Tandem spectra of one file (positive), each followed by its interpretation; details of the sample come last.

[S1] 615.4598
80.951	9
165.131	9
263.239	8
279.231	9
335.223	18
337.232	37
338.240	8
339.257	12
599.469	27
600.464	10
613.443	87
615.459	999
Ion formula probably C36H64NaO6+. A better scan would help confirm this. Eluted at 9.1 min.

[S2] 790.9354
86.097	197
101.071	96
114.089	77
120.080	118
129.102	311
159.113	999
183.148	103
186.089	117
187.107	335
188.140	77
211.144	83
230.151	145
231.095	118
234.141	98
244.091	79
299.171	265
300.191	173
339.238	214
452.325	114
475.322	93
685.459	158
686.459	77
Low-mass fragments fit 159.113 C7H15N2O2+, 129.102 C6H13N2O+, 120.080 C8H10N+, 101.071 C4H9N2O+, 86.097 C5H12N+. Eluted at 4.6 min.

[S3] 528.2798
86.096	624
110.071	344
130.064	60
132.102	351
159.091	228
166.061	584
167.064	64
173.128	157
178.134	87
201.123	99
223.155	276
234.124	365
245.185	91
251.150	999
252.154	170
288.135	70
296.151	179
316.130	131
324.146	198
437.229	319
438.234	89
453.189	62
Low-mass fragments fit 173.128 C8H17N2O2+, 159.091 C10H11N2+, 132.102 C6H14NO2+, 110.071 C5H8N3+, 86.096 C5H12N+. Eluted at 4.2 min.

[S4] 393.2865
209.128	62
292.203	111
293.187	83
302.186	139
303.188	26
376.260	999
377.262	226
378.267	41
Tentatively CC(C)(C)C(=O)Nc1cc(NC(=O)C(C)(C)C)cc(NC(=O)C(C)(C)C)c1 (C21H33N3O3, [M+NH4]+). Likely class: Benzene and substituted derivatives. Confidence 0.67. Eluted at 6.1 min.
Peak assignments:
- 209.128 C11H17N2O2+
- 302.186 C19H26O3+•
- 376.260 C21H34N3O3+ (loss of NH3)
Possible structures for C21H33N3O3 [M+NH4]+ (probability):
- CC(C)(C)C(=O)Nc1cc(NC(=O)C(C)(C)C)cc(NC(=O)C(C)(C)C)c1 (0.67)
- N-[3,5-bis(2-methylbutanoylamino)phenyl]-2-methylbutanamide, CCC(C)C(=O)Nc1cc(NC(=O)C(C)CC)cc(NC(=O)C(C)CC)c1 (0.05)
- not listed (0.28)

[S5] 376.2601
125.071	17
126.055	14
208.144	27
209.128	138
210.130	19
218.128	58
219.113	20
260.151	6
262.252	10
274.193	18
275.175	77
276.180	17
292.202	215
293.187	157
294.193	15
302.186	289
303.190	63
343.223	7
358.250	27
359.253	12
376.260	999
Likely CC(C)(C)C(=O)Nc1cc(NC(=O)C(C)(C)C)cc(NC(=O)C(C)(C)C)c1 (C21H33N3O3, [M+H]+). Likely class: Benzene and substituted derivatives. Confidence 0.70. Eluted at 6.1 min.
Peak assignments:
- 125.071 C6H9N2O+
- 126.055 C6H8NO2+
- 208.144 C11H18N3O+
- 209.128 C11H17N2O2+
- 218.128 C12H16N3O+
- 219.113 C12H15N2O2+
- 275.175 C16H23N2O2+ (*c1cc(NC(=O)C(C)(C)C)cc(NC(=O)C(C)(C)C)c1)
- 292.202 C16H26N3O2+ (*Nc1cc(NC(=O)C(C)(C)C)cc(NC(=O)C(C)(C)C)c1)
- 302.186 C17H24N3O2+ (loss of C4H10O)
- 358.250 C21H32N3O2+ (loss of H2O)
- 376.260 C21H34N3O3+ (precursor)
Possible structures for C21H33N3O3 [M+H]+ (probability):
- CC(C)(C)C(=O)Nc1cc(NC(=O)C(C)(C)C)cc(NC(=O)C(C)(C)C)c1 (0.70)
- not listed (0.30)

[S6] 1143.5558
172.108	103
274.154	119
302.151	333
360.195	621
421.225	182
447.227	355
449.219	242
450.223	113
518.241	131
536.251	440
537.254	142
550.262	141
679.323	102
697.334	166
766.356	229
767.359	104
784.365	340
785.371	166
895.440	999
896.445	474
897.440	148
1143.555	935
Tentatively CSCCC(NC(=O)C1CCCN1C(=O)C(CO)NC(=O)C(Cc1ccccc1)NC(=O)C(Cc1ccccc1)NC(=O)CNC(=O)C1CCCN1C(=O)C(Cc1ccccc1)NC(=O)C(N)C(C)O)C(=O)NC(CC(C)C)C(=O)O or a related isomer (C57H78N10O13S, [M+H]+). Likely class: Carboxylic acids and derivatives. Confidence 0.51. Eluted at 5.1 min.
Peak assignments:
- 172.108 C7H14N3O2+
- 274.154 C13H18N6O+•
- 1143.555 C57H79N10O13S+ (precursor)
Possible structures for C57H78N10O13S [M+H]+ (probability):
- CSCCC(NC(=O)C1CCCN1C(=O)C(CO)NC(=O)C(Cc1ccccc1)NC(=O)C(Cc1ccccc1)NC(=O)CNC(=O)C1CCCN1C(=O)C(Cc1ccccc1)NC(=O)C(N)C(C)O)C(=O)NC(CC(C)C)C(=O)O (0.11)
- not listed (0.89)

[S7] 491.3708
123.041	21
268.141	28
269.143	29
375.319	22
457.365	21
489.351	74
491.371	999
Ion formula probably C28H52NaO5+. Another ion of the same compound would help confirm this. Eluted at 8.9 min.

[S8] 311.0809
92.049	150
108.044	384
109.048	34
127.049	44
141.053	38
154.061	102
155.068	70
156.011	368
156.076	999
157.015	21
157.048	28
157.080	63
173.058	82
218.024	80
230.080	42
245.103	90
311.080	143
Likely Sulfadimethoxine, COc1cc(NS(=O)(=O)c2ccc(N)cc2)nc(OC)n1 (C12H14N4O4S, [M+H]+). Likely class: Benzene and substituted derivatives. Confidence 0.79. Eluted at 4.4 min.
Peak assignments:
- 92.049 C6H6N+ (*c1ccc(N)cc1)
- 108.044 C6H6NO+
- 127.049 C5H7N2O2+
- 154.061 C6H8N3O2+ (*Nc1cc(OC)nc(OC)n1)
- 156.011 C6H6NO2S+ (*S(=O)(=O)c1ccc(N)cc1)
- 156.076 C6H10N3O2+ (*Nc1cc(OC)nc(OC)n1)
- 218.024 C6H8N3O4S+ (*S(=O)(=O)Nc1cc(OC)nc(OC)n1)
- 245.103 C12H13N4O2+ (loss of H2O2S)
- 311.080 C12H15N4O4S+ (precursor)
Possible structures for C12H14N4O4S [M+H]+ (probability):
- Sulfadimethoxine, COc1cc(NS(=O)(=O)c2ccc(N)cc2)nc(OC)n1 (0.79)
- sulphamoprine, COc1cc(OC)nc(NS(=O)(=O)c2ccc(N)cc2)n1 (0.09)
- Sulfadoxine, COc1ncnc(NS(=O)(=O)c2ccc(N)cc2)c1OC (0.05)
- not listed (0.07)

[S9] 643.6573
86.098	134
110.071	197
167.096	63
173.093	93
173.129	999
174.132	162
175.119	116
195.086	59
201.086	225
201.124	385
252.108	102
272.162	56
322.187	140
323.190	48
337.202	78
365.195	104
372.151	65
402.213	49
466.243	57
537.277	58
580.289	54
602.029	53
Low-mass fragments fit 173.129 C8H17N2O2+, 110.071 C5H8N3+. Eluted at 4.1 min.

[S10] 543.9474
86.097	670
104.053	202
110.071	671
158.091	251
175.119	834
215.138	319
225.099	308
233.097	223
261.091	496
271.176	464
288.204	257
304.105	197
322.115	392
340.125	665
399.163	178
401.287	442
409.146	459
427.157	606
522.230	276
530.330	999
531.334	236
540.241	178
Low-mass fragments fit 110.071 C5H8N3+. Eluted at 4.5 min.

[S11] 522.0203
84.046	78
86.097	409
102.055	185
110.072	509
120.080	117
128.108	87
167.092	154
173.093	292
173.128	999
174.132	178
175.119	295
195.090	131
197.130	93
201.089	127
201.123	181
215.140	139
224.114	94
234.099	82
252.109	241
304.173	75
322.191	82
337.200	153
Low-mass fragments fit 173.128 C8H17N2O2+, 167.092 C7H11N4O+, 110.072 C5H8N3+, 102.055 C4H8NO2+, 86.097 C5H12N+. Eluted at 4.0 min.

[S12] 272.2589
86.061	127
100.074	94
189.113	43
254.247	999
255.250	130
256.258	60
Ion C16H34NO2+, likely [M+H]+ of C16H33NO2; structure open. Confidence 0.81. Eluted at 5.9 min.
Peak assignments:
- 86.061 C4H8NO+
- 254.247 C16H32NO+ (loss of H2O)
Possible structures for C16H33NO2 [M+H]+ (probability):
- CCCCCCCCCCCCN1CCOC(O)C1 (in silico) (0.11)
- not listed (0.89)

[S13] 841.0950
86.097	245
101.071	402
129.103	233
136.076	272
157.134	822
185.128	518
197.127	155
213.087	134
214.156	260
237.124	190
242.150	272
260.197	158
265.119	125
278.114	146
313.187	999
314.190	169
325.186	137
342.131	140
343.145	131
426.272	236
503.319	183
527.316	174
Low-mass fragments fit 157.134 C8H17N2O+, 136.076 C8H10NO+, 101.071 C4H9N2O+, 86.097 C5H12N+. Eluted at 4.0 min.

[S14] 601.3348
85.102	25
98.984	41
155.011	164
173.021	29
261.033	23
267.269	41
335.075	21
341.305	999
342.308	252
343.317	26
Probably LPI 18:0, C27H53O12P, as [M+H]+. Confidence 0.78. Eluted at 7.5 min.
Peak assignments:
- 98.984 H4O4P+
- 155.011 C3H8O5P+
- 267.269 C18H35O+
- 341.305 C21H41O3+

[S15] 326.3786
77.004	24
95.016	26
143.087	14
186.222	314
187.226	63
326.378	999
[M]+ of C22H48N; probably Didecyl-dimethylammonium, CCCCCCCCCC[N+](C)(C)CCCCCCCCCC or a near isomer. Likely class: Organonitrogen compounds. Confidence 0.86. Eluted at 7.8 min.
Peak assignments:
- 186.222 C12H28N+
- 326.378 C22H48N+ (precursor)
Possible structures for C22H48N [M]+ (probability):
- Didecyl-dimethylammonium, CCCCCCCCCC[N+](C)(C)CCCCCCCCCC (0.86)
- not listed (0.14)

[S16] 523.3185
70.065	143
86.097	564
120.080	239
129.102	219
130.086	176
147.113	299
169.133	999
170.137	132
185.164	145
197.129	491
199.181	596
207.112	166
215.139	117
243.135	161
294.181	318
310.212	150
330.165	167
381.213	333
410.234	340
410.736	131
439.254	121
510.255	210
Low-mass fragments fit 169.133 C9H17N2O+, 147.113 C6H15N2O2+, 130.086 C6H12NO2+, 120.080 C8H10N+, 86.097 C5H12N+, 70.065 C4H8N+. Eluted at 4.5 min.

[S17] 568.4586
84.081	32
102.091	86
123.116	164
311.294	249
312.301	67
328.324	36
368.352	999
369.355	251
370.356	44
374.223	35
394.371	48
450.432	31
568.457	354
Ion C33H62NO6+, likely [M+H]+ of C33H61NO6; structure open. Confidence 0.85. Eluted at 8.4 min.
Peak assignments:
- 102.091 C5H12NO+
- 123.116 C9H15+
- 311.294 C20H39O2+
- 368.352 C23H46NO2+
- 568.457 C33H62NO6+ (precursor)
Possible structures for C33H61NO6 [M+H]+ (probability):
- CCCCCCCCCCCCCCCCCC(=O)OCCN1C(C)(C)CC(OC(=O)CCC(=O)O)CC1(C)C (in silico) (0.21)
- not listed (0.79)

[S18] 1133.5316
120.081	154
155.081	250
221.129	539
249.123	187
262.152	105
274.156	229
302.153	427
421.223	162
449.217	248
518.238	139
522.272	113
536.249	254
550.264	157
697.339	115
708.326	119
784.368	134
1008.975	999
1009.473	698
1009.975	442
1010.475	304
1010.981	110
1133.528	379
Low-mass fragments fit 155.081 C7H11N2O2+, 120.081 C8H10N+. Eluted at 5.1 min.

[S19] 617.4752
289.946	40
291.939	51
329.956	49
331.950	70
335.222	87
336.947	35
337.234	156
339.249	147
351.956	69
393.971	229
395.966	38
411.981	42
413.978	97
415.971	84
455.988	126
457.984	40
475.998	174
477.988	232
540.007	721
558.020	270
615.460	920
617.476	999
Ion formula probably C36H66NaO6+. A better scan would help confirm this. Eluted at 9.4 min.

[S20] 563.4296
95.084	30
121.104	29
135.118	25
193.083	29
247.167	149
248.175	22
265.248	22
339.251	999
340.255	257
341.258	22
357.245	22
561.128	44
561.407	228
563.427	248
Ion C32H60NaO6+, likely [M+Na]+ of C32H60O6; structure open. A better scan would help confirm this. Confidence 0.71. Eluted at 9.0 min.
Peak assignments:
- 247.167 C14H24NaO2+
- 339.251 C18H36NaO4+
- 563.427 C32H60NaO6+ (precursor)

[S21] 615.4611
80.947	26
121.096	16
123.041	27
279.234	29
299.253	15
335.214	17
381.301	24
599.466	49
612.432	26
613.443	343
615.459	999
Ion formula probably C36H64NaO6+. A better scan would help confirm this. Eluted at 9.1 min.

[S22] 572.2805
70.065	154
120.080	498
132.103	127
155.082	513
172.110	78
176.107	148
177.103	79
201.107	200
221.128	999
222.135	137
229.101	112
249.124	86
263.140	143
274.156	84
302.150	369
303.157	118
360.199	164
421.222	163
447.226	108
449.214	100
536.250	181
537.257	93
Low-mass fragments fit 155.082 C7H11N2O2+, 120.080 C8H10N+, 70.065 C4H8N+. Eluted at 5.1 min.

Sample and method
Species: Homo sapiens
MS platform: maXis
Run details: material: blood plasma; clinical group: HIV-, Current MDD
Data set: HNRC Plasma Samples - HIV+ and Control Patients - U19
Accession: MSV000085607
